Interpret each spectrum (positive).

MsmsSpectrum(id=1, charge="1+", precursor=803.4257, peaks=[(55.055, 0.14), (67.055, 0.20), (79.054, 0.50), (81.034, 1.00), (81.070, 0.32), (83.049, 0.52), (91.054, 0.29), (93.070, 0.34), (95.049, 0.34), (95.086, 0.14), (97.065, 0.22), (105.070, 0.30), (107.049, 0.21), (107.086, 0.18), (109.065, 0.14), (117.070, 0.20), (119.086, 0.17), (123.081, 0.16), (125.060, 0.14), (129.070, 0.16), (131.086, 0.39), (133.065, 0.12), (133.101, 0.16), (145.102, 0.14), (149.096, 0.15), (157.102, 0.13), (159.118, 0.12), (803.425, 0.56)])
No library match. No formula scored well. Low-mass fragments fit 159.118 C12H15+, 157.102 C12H13+, 149.096 C10H13O+, 145.102 C11H13+, 131.086 C10H11+, 129.070 C10H9+, 125.060 C7H9O2+, 123.081 C8H11O+, 119.086 C9H11+, 117.070 C9H9+, 109.065 C7H9O+, 107.086 C8H11+, 107.049 C7H7O+, 105.070 C8H9+, 97.065 C6H9O+, 95.086 C7H11+, 95.049 C6H7O+, 93.070 C7H9+, 91.054 C7H7+, 83.049 C5H7O+, 81.070 C6H9+, 81.034 C5H5O+, 79.054 C6H7+, 67.055 C5H7+, 55.055 C4H7+. Possible markers: 91.054 (benzyl or tropylium). Elutes at 3.3 min.

MsmsSpectrum(id=2, charge="1+", precursor=597.3098, peaks=[(55.055, 0.05, "C4H7+"), (67.055, 0.04, "C5H7+"), (79.055, 0.11, "C6H7+"), (81.034, 0.16, "C5H5O+"), (81.070, 0.06, "C6H9+"), (83.049, 0.11, "C5H7O+"), (89.060, 0.06, "C4H9O2+"), (91.054, 0.05, "C7H7+"), (93.070, 0.07, "C7H9+"), (95.049, 0.07, "C6H7O+"), (95.086, 0.06, "C7H11+"), (97.065, 0.04, "C6H9O+"), (101.060, 0.03, "C5H9O2+"), (105.070, 0.06, "C8H9+"), (107.049, 0.04, "C7H7O+"), (107.086, 0.03, "C8H11+"), (117.070, 0.04, "C9H9+"), (119.085, 0.03, "C9H11+"), (123.080, 0.03, "C8H11O+"), (129.070, 0.03, "C10H9+"), (131.086, 0.07, "C10H11+"), (133.065, 0.03, "C9H9O+"), (133.086, 0.03), (133.101, 0.03), (143.085, 0.03, "C11H11+"), (149.096, 0.03, "C10H13O+"), (447.349, 0.03), (597.310, 1.00, "C25H50NaO14+ precursor")])
Ion C25H50NaO14+, likely [M+Na]+ of C25H50O14; structure open. Another ion of the same compound would help confirm this. Elutes at 3.2 min.

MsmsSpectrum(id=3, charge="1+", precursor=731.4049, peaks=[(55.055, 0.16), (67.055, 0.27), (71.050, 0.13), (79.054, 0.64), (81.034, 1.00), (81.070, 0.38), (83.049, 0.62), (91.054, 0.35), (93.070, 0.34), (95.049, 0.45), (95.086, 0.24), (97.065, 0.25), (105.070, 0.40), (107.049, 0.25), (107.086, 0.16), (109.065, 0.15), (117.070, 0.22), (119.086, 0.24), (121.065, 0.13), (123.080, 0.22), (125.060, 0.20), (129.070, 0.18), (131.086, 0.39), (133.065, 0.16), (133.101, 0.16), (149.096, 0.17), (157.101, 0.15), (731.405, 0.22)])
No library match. Candidate ion formulas, none certain: C33H63O17+ (100% of fragment height). The first would be C33H62O17 as [M+H]+. Assuming C33H63O17+: assigned ions: 157.101 C12H13+, 149.096 C10H13O+, 133.065 C9H9O+, 131.086 C10H11+, 129.070 C10H9+, 125.060 C7H9O2+, 123.080 C8H11O+, 121.065 C8H9O+, 119.086 C9H11+, 117.070 C9H9+, 109.065 C7H9O+, 107.086 C8H11+, 107.049 C7H7O+, 105.070 C8H9+, 97.065 C6H9O+, 95.086 C7H11+, 95.049 C6H7O+, 93.070 C7H9+, 91.054 C7H7+, 83.049 C5H7O+, 81.070 C6H9+, 81.034 C5H5O+, 79.054 C6H7+, 71.050 C4H7O+, 67.055 C5H7+, 55.055 C4H7+. Elutes at 3.2 min.

MsmsSpectrum(id=4, charge="1+", precursor=583.3311, peaks=[(55.055, 0.21, "C4H7+"), (67.055, 0.31, "C5H7+"), (79.054, 0.69, "C6H7+"), (81.034, 0.91, "C5H5O+"), (81.070, 0.38, "C6H9+"), (83.049, 0.95, "C5H7O+"), (89.060, 0.33, "C4H9O2+"), (91.054, 0.39, "C7H7+"), (93.070, 0.35, "C7H9+"), (95.049, 0.42, "C6H7O+"), (95.086, 0.22, "C7H11+"), (97.065, 0.22, "C6H9O+"), (105.070, 0.46, "C8H9+"), (107.049, 0.16, "C7H7O+"), (109.065, 0.17, "C7H9O+"), (117.070, 0.18, "C9H9+"), (119.086, 0.19, "C9H11+"), (121.065, 0.10, "C8H9O+"), (121.101, 0.18, "C9H13+"), (123.081, 0.18, "C8H11O+"), (125.060, 0.21, "C7H9O2+"), (129.070, 0.15, "C10H9+"), (131.086, 0.41, "C10H11+"), (133.086, 0.10), (133.101, 0.19), (135.080, 0.17, "C9H11O+"), (149.096, 0.17, "C10H13O+"), (583.332, 1.00, "C25H52NaO13+ precursor")])
Ion C25H52NaO13+, likely [M+Na]+ of C25H52O13; structure open. Likely class: Organooxygen compounds. Another ion of the same compound would help confirm this. Elutes at 3.2 min.

MsmsSpectrum(id=5, charge="1+", precursor=745.4193, peaks=[(55.055, 0.04, "C4H7+"), (67.055, 0.03, "C5H7+"), (79.054, 0.09, "C6H7+"), (81.034, 0.13, "C5H5O+"), (81.070, 0.03, "C6H9+"), (83.049, 0.07, "C5H7O+"), (89.060, 0.02, "C4H9O2+ from *CCOCCO"), (91.054, 0.06, "C7H7+"), (93.070, 0.05, "C7H9+"), (95.049, 0.06, "C6H7O+"), (95.086, 0.02, "C7H11+"), (97.065, 0.04, "C6H9O+"), (105.070, 0.04, "C8H9+"), (107.049, 0.02, "C7H7O+"), (107.085, 0.02, "C8H11+"), (109.065, 0.04, "C7H9O+"), (117.070, 0.02, "C9H9+"), (119.085, 0.02, "C9H11+"), (123.080, 0.02, "C8H11O+"), (125.060, 0.02, "C7H9O2+"), (127.075, 0.02, "C7H11O2+"), (131.086, 0.08, "C10H11+"), (135.080, 0.01, "C9H11O+"), (157.101, 0.02, "C12H13+"), (175.111, 0.02, "C12H15O+"), (193.123, 0.01, "C12H17O2+"), (305.916, 0.01), (745.420, 1.00, "C32H66NaO17+ precursor")])
[M+Na]+ of C32H66O17, probably HO-PEG16-OH, OCCOCCOCCOCCOCCOCCOCCOCCOCCOCCOCCOCCOCCOCCOCCOCCO. Another ion of the same compound would help confirm this. Elutes at 3.2 min.

MsmsSpectrum(id=6, charge="1+", precursor=767.4644, peaks=[(79.054, 0.03), (81.034, 0.07, "C5H5O+"), (83.049, 0.04), (87.044, 0.22, "C4H7O2+"), (89.060, 1.00, "C4H9O2+"), (103.039, 0.09, "C4H7O3+"), (131.070, 0.06, "C6H11O3+"), (133.086, 0.46), (177.112, 0.09)])
Likely HO-PEG17-OH, OCCOCCOCCOCCOCCOCCOCCOCCOCCOCCOCCOCCOCCOCCOCCOCCOCCO or a close isomer (C34H70O18, [M+H]+). Likely class: Organooxygen compounds. Elutes at 3.3 min.
Structure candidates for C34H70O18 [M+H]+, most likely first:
HO-PEG17-OH, OCCOCCOCCOCCOCCOCCOCCOCCOCCOCCOCCOCCOCCOCCOCCOCCOCCO (39%)
other (61%)

MsmsSpectrum(id=7, charge="1+", precursor=833.4725, peaks=[(67.055, 0.22, "C5H7+"), (79.054, 0.55, "C6H7+"), (81.034, 1.00, "C5H5O+"), (81.070, 0.34, "C6H9+"), (83.049, 0.51, "C5H7O+"), (91.054, 0.30, "C7H7+"), (93.070, 0.37, "C7H9+"), (95.049, 0.43, "C6H7O+"), (95.086, 0.30, "C7H11+"), (97.065, 0.27, "C6H9O+"), (105.070, 0.34, "C8H9+"), (107.049, 0.23, "C7H7O+"), (107.086, 0.14, "C8H11+"), (109.065, 0.19, "C7H9O+"), (117.070, 0.20, "C9H9+"), (119.086, 0.20, "C9H11+"), (121.065, 0.17, "C8H9O+"), (123.081, 0.22, "C8H11O+"), (125.060, 0.15, "C7H9O2+"), (131.086, 0.45, "C10H11+"), (133.065, 0.16, "C9H9O+"), (133.101, 0.19), (135.081, 0.13, "C9H11O+"), (145.101, 0.13, "C11H13+"), (149.096, 0.19, "C10H13O+"), (157.101, 0.15, "C12H13+"), (177.092, 0.16, "C11H13O2+"), (833.471, 0.66, "C36H74NaO19+ precursor")])
Tentatively OCCOCCOCCOCCOCCOCCOCCOCCOCCOCCOCCOCCOCCOCCOCCOCCOCCOCCO (C36H74O19, [M+Na]+). Likely class: Organooxygen compounds. Another ion of the same compound would help confirm this. Elutes at 3.3 min.

MsmsSpectrum(id=8, charge="1+", precursor=768.4949, peaks=[(79.054, 0.06, "C6H7+"), (81.034, 0.10, "C5H5O+"), (83.049, 0.05, "C5H7O+"), (87.044, 0.21, "C4H7O2+"), (89.060, 1.00, "C4H9O2+"), (91.054, 0.03), (93.070, 0.03), (95.049, 0.04, "C6H7O+"), (103.039, 0.04), (105.070, 0.04), (131.070, 0.06, "C6H11O3+"), (131.085, 0.04), (133.086, 0.58), (177.112, 0.12)])
Ion C34H74NO17+, likely [M+NH4]+ of C34H70O17; structure open. Likely class: Organooxygen compounds. Elutes at 3.2 min.
Structure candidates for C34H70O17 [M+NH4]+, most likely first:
CCOCCOCCOCCOCCOCCOCCOCCOCCOCCOCCOCCOCCOCCOCCOCCOCCO (in silico) (14%)
other (86%)

MsmsSpectrum(id=9, charge="1+", precursor=547.3322, peaks=[(87.044, 0.15, "C4H7O2+"), (89.060, 1.00, "C4H9O2+"), (133.086, 0.50), (177.112, 0.09)])
Likely dodecaethylene glycol, OCCOCCOCCOCCOCCOCCOCCOCCOCCOCCOCCOCCO or a close isomer (C24H50O13, [M+H]+). Likely class: Organooxygen compounds. Elutes at 3.3 min.
Structure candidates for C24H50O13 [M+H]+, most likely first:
dodecaethylene glycol, OCCOCCOCCOCCOCCOCCOCCOCCOCCOCCOCCOCCO (42%)
other (58%)

MsmsSpectrum(id=10, charge="1+", precursor=828.5170, peaks=[(87.044, 0.22, "C4H7O2+"), (89.060, 1.00, "C4H9O2+ from *CCOCCO"), (131.070, 0.05, "C6H11O3+"), (133.086, 0.49), (177.112, 0.10)])
[M+NH4]+ of C36H74O19, probably OCCOCCOCCOCCOCCOCCOCCOCCOCCOCCOCCOCCOCCOCCOCCOCCOCCOCCO. Likely class: Organooxygen compounds. Elutes at 3.3 min.
Structure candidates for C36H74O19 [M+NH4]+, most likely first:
OCCOCCOCCOCCOCCOCCOCCOCCOCCOCCOCCOCCOCCOCCOCCOCCOCCOCCO (70%)
other (30%)

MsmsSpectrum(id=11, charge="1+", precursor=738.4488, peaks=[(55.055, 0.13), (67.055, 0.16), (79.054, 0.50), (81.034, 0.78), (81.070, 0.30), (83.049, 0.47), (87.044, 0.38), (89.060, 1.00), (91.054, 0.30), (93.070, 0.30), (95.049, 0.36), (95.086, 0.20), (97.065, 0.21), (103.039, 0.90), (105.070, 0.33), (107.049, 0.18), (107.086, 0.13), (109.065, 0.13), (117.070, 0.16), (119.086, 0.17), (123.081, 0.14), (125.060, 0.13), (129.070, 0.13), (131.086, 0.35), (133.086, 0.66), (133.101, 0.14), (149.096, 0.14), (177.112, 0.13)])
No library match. Candidate ion formulas, none certain: C32H68NO17+ (100% of fragment height). Low-mass fragments fit 149.096 C10H13O+, 131.086 C10H11+, 129.070 C10H9+, 125.060 C7H9O2+, 123.081 C8H11O+, 119.086 C9H11+, 117.070 C9H9+, 109.065 C7H9O+, 107.086 C8H11+, 107.049 C7H7O+, 105.070 C8H9+, 103.039 C4H7O3+, 97.065 C6H9O+, 95.086 C7H11+, 95.049 C6H7O+, 93.070 C7H9+, 91.054 C7H7+, 89.060 C4H9O2+, 87.044 C4H7O2+, 83.049 C5H7O+, 81.070 C6H9+, 81.034 C5H5O+, 79.054 C6H7+, 67.055 C5H7+, 55.055 C4H7+. Possible markers: 91.054 (benzyl or tropylium), 89.060 (polyethylene glycol unit). Elutes at 3.2 min.

MsmsSpectrum(id=12, charge="1+", precursor=619.3549, peaks=[(55.055, 0.06, "C4H7+"), (59.050, 0.19, "C3H7O+"), (67.055, 0.08, "C5H7+"), (73.029, 1.00, "C3H5O2+"), (79.054, 0.18, "C6H7+"), (81.034, 0.24, "C5H5O+"), (81.070, 0.10, "C6H9+"), (83.049, 0.19, "C5H7O+"), (87.044, 0.21, "C4H7O2+"), (89.060, 0.99, "C4H9O2+"), (91.054, 0.09, "C7H7+"), (93.070, 0.09, "C7H9+"), (95.049, 0.13, "C6H7O+"), (95.086, 0.08, "C7H11+"), (97.065, 0.07, "C6H9O+"), (99.044, 0.05, "C5H7O2+"), (103.039, 0.06, "C4H7O3+"), (105.070, 0.10, "C8H9+"), (107.049, 0.07, "C7H7O+"), (117.055, 0.57, "C5H9O3+"), (119.086, 0.06, "C9H11+"), (123.080, 0.05, "C8H11O+"), (125.060, 0.05, "C7H9O2+"), (131.086, 0.09, "C10H11+"), (133.086, 0.48), (161.081, 0.05, "C7H13O4+"), (177.113, 0.08), (447.346, 0.06)])
Ion C27H55O15+, likely [M+H]+ of C27H54O15; structure open. A better scan would help confirm this. Elutes at 3.3 min.
Structure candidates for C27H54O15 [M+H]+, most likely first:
O=COCCOCCOCCOCCOCCOCCOCCOCCOCCOCCOCCOCCOCCO (in silico) (12%)
O=C(O)CCOCCOCCOCCOCCOCCOCCOCCOCCOCCOCCOCCOCCO (7%)
other (81%)

MsmsSpectrum(id=13, charge="1+", precursor=553.2838, peaks=[(55.055, 0.03, "C4H7+"), (67.055, 0.01, "C5H7+"), (79.054, 0.08, "C6H7+"), (81.034, 0.09, "C5H5O+"), (81.070, 0.04, "C6H9+"), (83.049, 0.09, "C5H7O+"), (87.044, 0.05, "C4H7O2+"), (89.060, 0.15, "C4H9O2+"), (91.054, 0.03, "C7H7+"), (93.070, 0.05, "C7H9+"), (95.049, 0.05, "C6H7O+"), (95.085, 0.04, "C7H11+"), (97.065, 0.04, "C6H9O+"), (101.060, 0.02, "C5H9O2+"), (105.070, 0.04, "C8H9+"), (107.049, 0.04, "C7H7O+"), (107.086, 0.02, "C8H11+"), (109.065, 0.01, "C7H9O+"), (113.060, 0.02, "C6H9O2+"), (119.086, 0.03, "C9H11+"), (129.070, 0.02, "C10H9+"), (131.086, 0.05, "C10H11+"), (133.086, 0.06), (139.075, 0.01, "C8H11O2+"), (145.102, 0.01, "C11H13+"), (177.112, 0.02), (447.347, 0.01), (553.283, 1.00, "C23H46NaO13+ precursor")])
Ion C23H46NaO13+, likely [M+Na]+ of C23H46O13; structure open. Another ion of the same compound would help confirm this. Elutes at 3.2 min.

MsmsSpectrum(id=14, charge="1+", precursor=531.3367, peaks=[(55.055, 0.05, "C4H7+"), (59.050, 0.04), (73.029, 0.09, "C3H5O2+"), (73.065, 0.05, "C4H9O+"), (79.054, 0.05, "C6H7+"), (81.034, 0.08, "C5H5O+"), (83.049, 0.07, "C5H7O+"), (87.044, 0.41, "C4H7O2+"), (89.060, 1.00, "C4H9O2+"), (90.063, 0.04), (93.070, 0.04), (95.049, 0.04), (95.086, 0.04), (97.065, 0.05, "C6H9O+"), (99.044, 0.04), (103.039, 0.12, "C4H7O3+"), (105.070, 0.03), (107.070, 0.04), (113.060, 0.04), (115.076, 0.05, "C6H11O2+"), (117.091, 0.04), (131.070, 0.07, "C6H11O3+"), (133.086, 0.48), (134.089, 0.04), (175.096, 0.03), (177.113, 0.09), (447.349, 0.04)])
Ion C24H51O12+, likely [M+H]+ of C24H50O12; structure open. Elutes at 3.3 min.

MsmsSpectrum(id=15, charge="1+", precursor=641.3357, peaks=[(55.055, 0.13, "C4H7+"), (67.055, 0.13, "C5H7+"), (71.049, 0.09, "C4H7O+"), (79.054, 0.35, "C6H7+"), (81.034, 0.55, "C5H5O+"), (81.070, 0.21, "C6H9+"), (83.049, 0.42, "C5H7O+"), (91.054, 0.22, "C7H7+"), (93.070, 0.19, "C7H9+"), (95.049, 0.25, "C6H7O+"), (95.086, 0.17, "C7H11+"), (97.065, 0.16, "C6H9O+"), (105.070, 0.21, "C8H9+"), (107.049, 0.14, "C7H7O+"), (107.086, 0.11, "C8H11+"), (109.065, 0.10, "C7H9O+"), (117.070, 0.12, "C9H9+"), (119.086, 0.08, "C9H11+"), (121.065, 0.09, "C8H9O+"), (123.081, 0.12, "C8H11O+"), (125.060, 0.09, "C7H9O2+"), (129.070, 0.10, "C10H9+"), (131.086, 0.22, "C10H11+"), (133.065, 0.08, "C9H9O+"), (133.101, 0.10), (147.081, 0.08, "C10H11O+"), (149.096, 0.07, "C10H13O+"), (641.336, 1.00, "C27H54NaO15+ precursor")])
Ion C27H54NaO15+, likely [M+Na]+ of C27H54O15; structure open. Another ion of the same compound would help confirm this. Elutes at 3.3 min.

MsmsSpectrum(id=16, charge="1+", precursor=789.4457, peaks=[(55.055, 0.08, "C4H7+"), (67.055, 0.05, "C5H7+"), (79.054, 0.24, "C6H7+"), (81.034, 0.40, "C5H5O+"), (81.070, 0.12, "C6H9+"), (83.049, 0.21, "C5H7O+"), (91.054, 0.16, "C7H7+"), (93.070, 0.13, "C7H9+"), (95.049, 0.18, "C6H7O+"), (95.086, 0.11, "C7H11+"), (97.065, 0.10, "C6H9O+"), (105.070, 0.10, "C8H9+"), (107.049, 0.11, "C7H7O+"), (107.086, 0.07, "C8H11+"), (117.070, 0.11, "C9H9+"), (119.086, 0.08, "C9H11+"), (123.081, 0.08, "C8H11O+"), (125.060, 0.07, "C7H9O2+"), (129.070, 0.08, "C10H9+"), (131.086, 0.14, "C10H11+"), (133.065, 0.07, "C9H9O+"), (133.101, 0.08), (135.081, 0.08, "C9H11O+"), (143.086, 0.04, "C11H11+"), (145.102, 0.08, "C11H13+"), (147.081, 0.04, "C10H11O+"), (157.102, 0.08, "C12H13+"), (789.446, 1.00, "C34H70NaO18+ precursor")])
[M+Na]+ of C34H70O18, probably HO-PEG17-OH, OCCOCCOCCOCCOCCOCCOCCOCCOCCOCCOCCOCCOCCOCCOCCOCCOCCO. Likely class: Organooxygen compounds. Another ion of the same compound would help confirm this. Elutes at 3.3 min.

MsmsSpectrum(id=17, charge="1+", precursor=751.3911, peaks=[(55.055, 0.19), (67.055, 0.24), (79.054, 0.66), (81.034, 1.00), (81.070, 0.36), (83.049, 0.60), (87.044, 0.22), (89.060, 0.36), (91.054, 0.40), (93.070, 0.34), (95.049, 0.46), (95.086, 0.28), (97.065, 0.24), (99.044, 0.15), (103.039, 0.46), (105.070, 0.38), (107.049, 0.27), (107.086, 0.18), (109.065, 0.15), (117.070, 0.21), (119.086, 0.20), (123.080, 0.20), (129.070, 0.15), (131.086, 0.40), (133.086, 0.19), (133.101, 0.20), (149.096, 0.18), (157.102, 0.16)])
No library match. Candidate ion formulas, none certain: C39H59O14+ (100% of fragment height). Low-mass fragments fit 157.102 C12H13+, 149.096 C10H13O+, 131.086 C10H11+, 129.070 C10H9+, 123.080 C8H11O+, 119.086 C9H11+, 117.070 C9H9+, 109.065 C7H9O+, 107.086 C8H11+, 107.049 C7H7O+, 105.070 C8H9+, 103.039 C4H7O3+, 99.044 C5H7O2+, 97.065 C6H9O+, 95.086 C7H11+, 95.049 C6H7O+, 93.070 C7H9+, 91.054 C7H7+, 89.060 C4H9O2+, 87.044 C4H7O2+, 83.049 C5H7O+, 81.070 C6H9+, 81.034 C5H5O+, 79.054 C6H7+, 67.055 C5H7+, 55.055 C4H7+. Possible markers: 91.054 (benzyl or tropylium), 89.060 (polyethylene glycol unit). Elutes at 3.3 min.

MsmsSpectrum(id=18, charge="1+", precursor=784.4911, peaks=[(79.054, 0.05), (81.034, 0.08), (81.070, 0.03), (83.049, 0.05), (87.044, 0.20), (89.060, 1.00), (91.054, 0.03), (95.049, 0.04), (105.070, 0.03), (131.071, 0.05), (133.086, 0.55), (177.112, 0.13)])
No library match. No formula scored well. Low-mass fragments fit 131.071 C6H11O3+, 89.060 C4H9O2+, 87.044 C4H7O2+, 81.034 C5H5O+, 79.054 C6H7+. Possible markers: 89.060 (polyethylene glycol unit). Elutes at 3.2 min.

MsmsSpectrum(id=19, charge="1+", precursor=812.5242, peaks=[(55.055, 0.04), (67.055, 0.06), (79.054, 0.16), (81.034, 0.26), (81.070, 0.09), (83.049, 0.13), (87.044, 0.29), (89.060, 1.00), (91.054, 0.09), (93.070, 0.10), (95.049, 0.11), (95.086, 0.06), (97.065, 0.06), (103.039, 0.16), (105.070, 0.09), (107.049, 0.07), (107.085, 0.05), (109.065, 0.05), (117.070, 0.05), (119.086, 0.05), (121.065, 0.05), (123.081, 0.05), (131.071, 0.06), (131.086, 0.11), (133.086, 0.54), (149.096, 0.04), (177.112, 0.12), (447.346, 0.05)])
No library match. No formula scored well. Low-mass fragments fit 131.086 C10H11+, 131.071 C6H11O3+, 123.081 C8H11O+, 119.086 C9H11+, 117.070 C9H9+, 107.085 C8H11+, 107.049 C7H7O+, 105.070 C8H9+, 103.039 C4H7O3+, 97.065 C6H9O+, 95.086 C7H11+, 95.049 C6H7O+, 93.070 C7H9+, 91.054 C7H7+, 89.060 C4H9O2+, 87.044 C4H7O2+, 83.049 C5H7O+, 81.070 C6H9+, 81.034 C5H5O+, 79.054 C6H7+, 67.055 C5H7+. Possible markers: 89.060 (polyethylene glycol unit). Elutes at 3.3 min.

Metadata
Organism or sample type: Homo sapiens
Mass spectrometer: Q Exactive
Study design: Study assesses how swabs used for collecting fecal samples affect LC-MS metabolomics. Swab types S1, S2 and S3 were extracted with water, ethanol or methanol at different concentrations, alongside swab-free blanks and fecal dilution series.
Run details: method: C18 RP-UHPLC Q Exactive positive; swab type: S1; extract: 50% methanol; material: feces
Study: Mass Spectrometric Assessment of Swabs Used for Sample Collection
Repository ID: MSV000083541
